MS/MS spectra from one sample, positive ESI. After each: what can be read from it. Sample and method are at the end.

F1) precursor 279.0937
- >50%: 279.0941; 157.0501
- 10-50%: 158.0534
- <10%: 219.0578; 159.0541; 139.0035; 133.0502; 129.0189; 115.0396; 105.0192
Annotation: Best ion formula, uncertain: C18H16OP+. Much of the strong signal is not assigned to this ion. RT = 6.9 min

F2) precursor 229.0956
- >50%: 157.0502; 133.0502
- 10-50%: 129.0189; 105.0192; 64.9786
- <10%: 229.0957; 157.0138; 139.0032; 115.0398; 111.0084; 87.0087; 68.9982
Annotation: Low-mass fragments fit 157.0138 C6H5O5+. RT = 7.0 min

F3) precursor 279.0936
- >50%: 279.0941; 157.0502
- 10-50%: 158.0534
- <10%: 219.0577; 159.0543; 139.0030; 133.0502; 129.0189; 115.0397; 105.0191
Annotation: Best ion formula, uncertain: C18H16OP+. Much of the strong signal is not assigned to this ion. RT = 7.2 min

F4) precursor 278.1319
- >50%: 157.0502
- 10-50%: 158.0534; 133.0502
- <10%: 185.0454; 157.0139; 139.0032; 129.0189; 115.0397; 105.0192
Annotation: [M+H]+ of C12H20O7; best candidate, uncertain: Triethyl citrate, CCOC(=O)CC(O)(CC(=O)OCC)C(=O)OCC. What was isolated is the M+1 isotope of that ion. (p = 0.53). RT = 7.4 min

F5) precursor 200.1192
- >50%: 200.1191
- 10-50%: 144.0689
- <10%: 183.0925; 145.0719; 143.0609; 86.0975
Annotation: [M+H]+ of C12H13N3; best candidate, uncertain: N-(propan-2-ylideneamino)quinolin-2-amine, CC(C)=NNc1ccc2ccccc2n1. (p = 0.61). RT = 7.4 min.
Chance of each structure for C12H13N3 [M+H]+: 0.61 N-(propan-2-ylideneamino)quinolin-2-amine, CC(C)=NNc1ccc2ccccc2n1 | 0.11 N-(propan-2-ylideneamino)quinolin-8-amine, CC(C)=NNc1cccc2cccnc12 | 0.28 not listed

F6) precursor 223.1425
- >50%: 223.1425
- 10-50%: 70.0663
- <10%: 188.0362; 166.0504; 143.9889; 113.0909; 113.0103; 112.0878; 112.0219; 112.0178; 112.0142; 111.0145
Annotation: Unknown. RT = 7.4 min

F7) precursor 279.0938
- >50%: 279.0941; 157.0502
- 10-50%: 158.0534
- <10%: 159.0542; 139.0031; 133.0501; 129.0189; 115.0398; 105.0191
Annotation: Best ion formula, uncertain: C18H16OP+. Much of the strong signal is not assigned to this ion. RT = 7.6 min

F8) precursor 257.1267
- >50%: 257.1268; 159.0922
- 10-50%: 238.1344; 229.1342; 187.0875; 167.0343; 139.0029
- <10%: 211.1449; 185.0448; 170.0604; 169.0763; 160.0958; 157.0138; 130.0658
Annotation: Low-mass fragments fit 159.0922 C10H11N2+, 130.0658 C9H8N+. RT = 7.7 min

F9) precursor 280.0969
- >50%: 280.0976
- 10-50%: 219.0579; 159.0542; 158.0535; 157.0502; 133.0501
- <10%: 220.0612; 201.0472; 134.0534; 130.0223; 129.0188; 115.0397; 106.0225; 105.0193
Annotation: Best ion formula, uncertain: C18H16OP+. What was isolated is the M+1 isotope of that ion. RT = 7.8 min

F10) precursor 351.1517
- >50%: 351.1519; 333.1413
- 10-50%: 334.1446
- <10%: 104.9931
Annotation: Tentative formulas, best first: C22H24O2P+, score 0.92. If right, neutral C22H23O2P, [M+H]+. Precursor loses H2O to 333.1413. RT = 7.9 min

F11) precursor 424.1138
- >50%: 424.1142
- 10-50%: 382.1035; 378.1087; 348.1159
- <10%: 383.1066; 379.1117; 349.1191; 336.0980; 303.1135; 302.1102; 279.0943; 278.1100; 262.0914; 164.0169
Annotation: Ion C23H23NO3PS+, likely [M+H]+ of C23H22NO3PS; structure open. (p = 0.80). RT = 7.9 min.
Chance of each structure for C23H22NO3PS [M+H]+: 0.22 CC(=O)SCC(N=P(c1ccccc1)(c1ccccc1)c1ccccc1)C(=O)O (in silico) | 0.78 not listed

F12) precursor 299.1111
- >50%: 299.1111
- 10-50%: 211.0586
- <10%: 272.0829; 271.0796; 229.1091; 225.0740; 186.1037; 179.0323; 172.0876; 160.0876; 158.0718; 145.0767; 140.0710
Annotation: [M+Na]+ of C12H20O7, probably Triethyl citrate, CCOC(=O)CC(O)(CC(=O)OCC)C(=O)OCC. (p = 0.89). RT = 7.9 min.
Chance of each structure for C12H20O7 [M+Na]+: 0.89 Triethyl citrate, CCOC(=O)CC(O)(CC(=O)OCC)C(=O)OCC | 0.11 not listed

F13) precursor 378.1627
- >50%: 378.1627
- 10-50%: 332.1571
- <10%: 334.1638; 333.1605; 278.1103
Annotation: Best ion formula, uncertain: C22H21FN3O2+. (p = 0.60). RT = 7.9 min

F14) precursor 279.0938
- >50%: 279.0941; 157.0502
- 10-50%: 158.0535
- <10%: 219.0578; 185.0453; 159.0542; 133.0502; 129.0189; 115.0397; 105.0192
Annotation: Best ion formula, uncertain: C18H16OP+. Much of the strong signal is not assigned to this ion. RT = 8.0 min

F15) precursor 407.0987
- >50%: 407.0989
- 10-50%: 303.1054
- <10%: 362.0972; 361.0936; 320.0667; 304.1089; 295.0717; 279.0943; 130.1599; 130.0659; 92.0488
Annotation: Precursor loses CH2O2 to 361.0936. Low-mass fragments fit 130.1599 C8H20N+, 130.0659 C9H8N+. RT = 8.0 min

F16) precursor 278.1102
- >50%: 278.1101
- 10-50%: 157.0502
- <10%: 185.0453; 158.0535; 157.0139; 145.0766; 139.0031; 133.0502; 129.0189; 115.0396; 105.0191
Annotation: Unassigned. RT = 8.1 min

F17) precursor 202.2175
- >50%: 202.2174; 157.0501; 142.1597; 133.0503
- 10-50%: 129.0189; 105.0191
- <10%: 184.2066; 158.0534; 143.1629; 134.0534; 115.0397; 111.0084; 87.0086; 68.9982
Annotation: Best ion formula, uncertain: C12H28NO+. A better scan would help confirm this. Much of the strong signal is not assigned to this ion. RT = 8.1 min

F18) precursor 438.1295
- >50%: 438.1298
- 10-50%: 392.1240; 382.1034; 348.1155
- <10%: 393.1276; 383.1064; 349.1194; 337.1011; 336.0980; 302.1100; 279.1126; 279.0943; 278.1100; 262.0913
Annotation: Ion C24H25NO3PS+, likely [M+H]+ of C24H24NO3PS; structure open. RT = 8.2 min

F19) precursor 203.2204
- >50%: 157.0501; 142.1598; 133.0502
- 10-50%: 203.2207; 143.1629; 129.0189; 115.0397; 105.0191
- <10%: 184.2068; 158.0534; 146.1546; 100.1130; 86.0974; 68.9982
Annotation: Best ion formula, uncertain: C12H28NO+. What was isolated is the M+1 isotope of that ion. RT = 8.2 min

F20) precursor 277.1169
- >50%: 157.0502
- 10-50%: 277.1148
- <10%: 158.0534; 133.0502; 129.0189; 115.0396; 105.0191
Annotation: Tentative formulas, best first: C12H18N2NaO4+, score 0.11. RT = 8.2 min

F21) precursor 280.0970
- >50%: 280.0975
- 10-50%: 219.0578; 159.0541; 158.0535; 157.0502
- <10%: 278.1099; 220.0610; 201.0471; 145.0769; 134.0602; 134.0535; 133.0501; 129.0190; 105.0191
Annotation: Best ion formula, uncertain: C18H16OP+. What was isolated is the M+1 isotope of that ion. RT = 8.3 min

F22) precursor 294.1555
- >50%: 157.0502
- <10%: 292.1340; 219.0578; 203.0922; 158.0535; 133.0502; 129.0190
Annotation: [M+NH4]+ of C12H20O7, probably Triethyl citrate, CCOC(=O)CC(O)(CC(=O)OCC)C(=O)OCC. (p = 0.87). RT = 8.3 min.
Chance of each structure for C12H20O7 [M+NH4]+: 0.87 Triethyl citrate, CCOC(=O)CC(O)(CC(=O)OCC)C(=O)OCC | 0.13 not listed

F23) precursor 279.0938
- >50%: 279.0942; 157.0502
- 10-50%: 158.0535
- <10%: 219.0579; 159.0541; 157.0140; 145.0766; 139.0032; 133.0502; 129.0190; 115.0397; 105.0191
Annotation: Best ion formula, uncertain: C18H16OP+. Much of the strong signal is not assigned to this ion. RT = 8.3 min

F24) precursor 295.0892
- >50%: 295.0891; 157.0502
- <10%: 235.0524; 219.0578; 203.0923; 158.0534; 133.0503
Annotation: The ion is C18H16O2P+. A better scan would help confirm this. RT = 8.6 min

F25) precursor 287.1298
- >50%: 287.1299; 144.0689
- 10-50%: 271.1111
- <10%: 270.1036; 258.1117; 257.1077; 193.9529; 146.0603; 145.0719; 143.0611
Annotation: Fragment formulas: 270.1036 C18H12N3+, 143.0611 C9H7N2+. Best ion formula, uncertain: C18H15N4+. (p = 0.64). RT = 8.6 min

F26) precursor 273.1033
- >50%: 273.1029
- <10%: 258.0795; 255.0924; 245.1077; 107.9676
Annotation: Fragment formulas: 255.0924 C18H11N2+, 245.1077 C17H13N2+. Ion C18H13N2O+, likely [M+H]+ of C18H12N2O; structure open. (p = 0.89). RT = 8.6 min.
Chance of each structure for C18H12N2O [M+H]+: 0.24 5,7-dihydroindolo[2,3-b]carbazol-6-ol, Oc1c2[nH]c3ccccc3c2cc2c1[nH]c1ccccc12 | 0.22 11,12-dihydroindolo[2,3-a]carbazol-5-ol, Oc1cc2c3ccccc3[nH]c2c2[nH]c3ccccc3c12 | 0.14 O=C1C2=C3Nc4ccccc4C3C=CN2c2ccccc21 | 0.05 3-(quinolin-8-ylmethylidene)-1H-indol-2-one, O=C1Nc2ccccc2C1=Cc1cccc2cccnc12 | 0.35 not listed

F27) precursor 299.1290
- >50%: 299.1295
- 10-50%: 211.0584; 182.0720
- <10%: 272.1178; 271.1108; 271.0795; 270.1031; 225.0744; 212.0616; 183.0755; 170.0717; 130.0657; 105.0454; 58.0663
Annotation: Best ion formula, uncertain: C19H15N4+. (p = 0.58). RT = 8.6 min

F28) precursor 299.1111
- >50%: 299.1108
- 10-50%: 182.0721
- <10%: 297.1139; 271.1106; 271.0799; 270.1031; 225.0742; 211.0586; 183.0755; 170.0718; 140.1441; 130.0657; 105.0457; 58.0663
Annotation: Assigned ions: 271.0799 C10H16NaO7+, 225.0742 C9H14NaO5+, 211.0586 C8H12NaO5+. [M+Na]+ of C12H20O7, probably Triethyl citrate, CCOC(=O)CC(O)(CC(=O)OCC)C(=O)OCC. (p = 0.79). RT = 8.6 min.
Chance of each structure for C12H20O7 [M+Na]+: 0.79 Triethyl citrate, CCOC(=O)CC(O)(CC(=O)OCC)C(=O)OCC | 0.21 not listed

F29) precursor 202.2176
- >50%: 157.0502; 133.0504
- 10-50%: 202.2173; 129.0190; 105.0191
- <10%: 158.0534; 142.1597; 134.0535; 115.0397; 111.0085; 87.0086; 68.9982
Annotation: Best ion formula, uncertain: C12H28NO+. This spectrum alone may not be enough to confirm it. Much of the strong signal is not assigned to this ion. RT = 8.7 min

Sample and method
Species: Homo sapiens
MS platform: Q Exactive
This injection: material: cultured cells
Dataset: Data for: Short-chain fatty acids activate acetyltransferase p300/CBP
